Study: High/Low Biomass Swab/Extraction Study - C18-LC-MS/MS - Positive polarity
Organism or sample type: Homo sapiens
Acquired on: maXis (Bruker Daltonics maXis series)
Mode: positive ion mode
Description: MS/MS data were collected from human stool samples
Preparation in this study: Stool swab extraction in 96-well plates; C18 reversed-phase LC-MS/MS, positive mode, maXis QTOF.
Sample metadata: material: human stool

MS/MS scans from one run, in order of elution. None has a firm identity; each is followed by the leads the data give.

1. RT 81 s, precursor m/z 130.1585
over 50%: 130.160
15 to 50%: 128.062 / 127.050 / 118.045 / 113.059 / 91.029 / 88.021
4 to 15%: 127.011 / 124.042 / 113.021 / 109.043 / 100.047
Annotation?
Ion formula probably C8H20N+. This scan alone may not settle the call. Some main peaks are unassigned, so the spectrum may be mixed.

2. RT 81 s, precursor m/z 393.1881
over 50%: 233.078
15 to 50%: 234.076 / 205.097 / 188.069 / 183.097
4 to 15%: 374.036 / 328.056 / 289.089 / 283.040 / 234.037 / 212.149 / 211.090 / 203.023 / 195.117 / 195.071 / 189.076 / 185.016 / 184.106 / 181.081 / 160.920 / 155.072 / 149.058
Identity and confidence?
Formula: undetermined. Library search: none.

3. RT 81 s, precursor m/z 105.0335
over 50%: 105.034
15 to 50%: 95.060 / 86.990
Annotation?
Ion formula probably C7H5O+. May be an in-source fragment.

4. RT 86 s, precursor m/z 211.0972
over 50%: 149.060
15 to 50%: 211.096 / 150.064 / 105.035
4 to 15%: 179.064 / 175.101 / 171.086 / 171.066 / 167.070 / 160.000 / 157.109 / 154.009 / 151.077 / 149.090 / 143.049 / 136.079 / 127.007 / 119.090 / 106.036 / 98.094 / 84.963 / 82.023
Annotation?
Ion C11H15O4+, likely [M+H]+ of C11H14O4; structure open. (p = 0.83).
Candidates for C11H14O4 [M+H]+, with the chance of each: 2-(2-Hydroxyethoxy)ethyl benzoate, O=C(OCCOCCO)c1ccccc1, p=0.29; something else, p=0.71
Fragment ions: m/z 105.035 C7H5O+; m/z 143.049 C10H7O+; m/z 149.060 C9H9O2+; m/z 167.070 C9H11O3+; m/z 171.066 C8H11O4+; m/z 211.096 C11H15O4+ (precursor)

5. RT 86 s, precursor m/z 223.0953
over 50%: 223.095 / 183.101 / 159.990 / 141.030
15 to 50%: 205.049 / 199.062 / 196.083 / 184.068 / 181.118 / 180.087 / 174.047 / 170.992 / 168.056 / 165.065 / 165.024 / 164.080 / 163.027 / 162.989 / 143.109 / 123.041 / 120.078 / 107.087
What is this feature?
Losses from the precursor: HCN to 196.083. Formula: undetermined. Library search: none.

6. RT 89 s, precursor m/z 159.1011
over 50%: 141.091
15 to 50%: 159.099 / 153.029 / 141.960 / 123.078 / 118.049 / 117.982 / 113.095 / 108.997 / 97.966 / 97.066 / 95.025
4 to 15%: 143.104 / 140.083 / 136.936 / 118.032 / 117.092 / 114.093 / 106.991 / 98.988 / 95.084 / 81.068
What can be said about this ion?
Ion formula probably C8H15O3+. Some main peaks are unassigned, so the spectrum may be mixed.

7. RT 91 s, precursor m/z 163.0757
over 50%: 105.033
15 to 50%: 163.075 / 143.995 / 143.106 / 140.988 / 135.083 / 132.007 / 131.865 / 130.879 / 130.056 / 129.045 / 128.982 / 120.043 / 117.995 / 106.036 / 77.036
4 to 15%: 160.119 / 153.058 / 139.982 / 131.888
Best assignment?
Ion formula probably C10H11O2+. Some main peaks are unassigned, so the spectrum may be mixed.

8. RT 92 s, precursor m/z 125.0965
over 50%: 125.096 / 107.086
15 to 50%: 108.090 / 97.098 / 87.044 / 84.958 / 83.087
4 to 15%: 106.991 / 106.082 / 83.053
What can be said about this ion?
Ion formula probably C8H13O+.

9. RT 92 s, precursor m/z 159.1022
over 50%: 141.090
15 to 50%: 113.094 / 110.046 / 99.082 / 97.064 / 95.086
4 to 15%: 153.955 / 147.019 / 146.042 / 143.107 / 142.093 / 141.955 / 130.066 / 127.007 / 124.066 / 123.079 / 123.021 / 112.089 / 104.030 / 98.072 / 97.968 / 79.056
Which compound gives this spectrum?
Ion C8H15O3+, likely [M+H]+ of C8H14O3; structure open. (p = 0.73).
Fragment ions: m/z 95.086 C7H11+; m/z 97.064 C6H9O+; m/z 99.082 C6H11O+; m/z 123.079 C8H11O+; m/z 141.090 C8H13O2+

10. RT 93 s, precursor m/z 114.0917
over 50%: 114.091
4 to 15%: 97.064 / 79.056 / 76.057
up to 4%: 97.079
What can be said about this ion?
Composition C6H12NO+; not identified further.

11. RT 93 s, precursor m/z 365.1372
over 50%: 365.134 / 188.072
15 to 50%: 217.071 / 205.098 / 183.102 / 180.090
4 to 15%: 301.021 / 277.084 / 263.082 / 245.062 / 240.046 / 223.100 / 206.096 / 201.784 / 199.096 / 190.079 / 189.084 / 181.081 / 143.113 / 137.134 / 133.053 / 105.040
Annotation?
Ion formula probably C20H22NaO5+. This ion alone may not settle the call.

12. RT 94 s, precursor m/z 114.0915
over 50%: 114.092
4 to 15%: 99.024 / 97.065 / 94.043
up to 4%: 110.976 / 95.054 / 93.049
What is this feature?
Composition C6H12NO+; not identified further.

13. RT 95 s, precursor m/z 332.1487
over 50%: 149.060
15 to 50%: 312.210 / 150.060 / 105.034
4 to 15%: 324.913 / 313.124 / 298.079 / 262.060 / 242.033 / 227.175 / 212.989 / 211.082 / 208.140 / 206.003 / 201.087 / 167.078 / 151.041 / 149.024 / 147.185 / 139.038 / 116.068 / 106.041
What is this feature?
Ion formula probably C18H22NO5+. This scan alone may not settle the call. (p = 0.76).
Candidates for C18H18O5 [M+NH4]+, with the chance of each: Diethylene glycol dibenzoate, O=C(OCCOCCOC(=O)c1ccccc1)c1ccccc1, p=0.14; something else, p=0.86
Fragment ions: m/z 105.034 C7H5O+; m/z 139.038 C7H7O3+; m/z 149.024 C8H5O3+; m/z 149.060 C9H9O2+

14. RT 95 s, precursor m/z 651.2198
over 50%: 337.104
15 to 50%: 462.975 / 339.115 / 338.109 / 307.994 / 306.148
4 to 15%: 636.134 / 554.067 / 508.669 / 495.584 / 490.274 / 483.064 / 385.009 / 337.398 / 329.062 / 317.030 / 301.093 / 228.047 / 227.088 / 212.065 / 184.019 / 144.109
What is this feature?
[2M+Na]+ of C18H18O5; best candidate, uncertain: Diethylene glycol dibenzoate, O=C(OCCOCCOC(=O)c1ccccc1)c1ccccc1. This ion alone may not settle the call. (p = 0.62).
Fragment ions: m/z 301.093 C13H17O8+; m/z 317.030 C15H9O8+

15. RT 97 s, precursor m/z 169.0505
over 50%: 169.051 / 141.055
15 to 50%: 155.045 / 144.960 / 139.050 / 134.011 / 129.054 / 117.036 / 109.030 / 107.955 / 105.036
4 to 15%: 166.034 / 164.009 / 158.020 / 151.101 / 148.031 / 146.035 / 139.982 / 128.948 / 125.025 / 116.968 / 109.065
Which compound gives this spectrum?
Ion formula probably C8H9O4+. Some main peaks are unassigned, so the spectrum may be mixed.
